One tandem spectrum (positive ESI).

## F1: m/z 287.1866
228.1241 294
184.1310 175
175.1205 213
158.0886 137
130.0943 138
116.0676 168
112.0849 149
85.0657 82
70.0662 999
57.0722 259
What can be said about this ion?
Small ions: 85.0657 C5H9O+, 70.0662 C4H8N+. No confident formula. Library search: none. Retention time: 7.9 min.

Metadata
Source given for the study: vinegar
Mass spectrometer: Agilent 5977B,  TripleTOF5600
Material: commercial vinegar
Title: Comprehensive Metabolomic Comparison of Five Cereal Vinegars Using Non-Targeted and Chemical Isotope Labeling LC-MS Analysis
Keywords: GC-MS, LC-MS
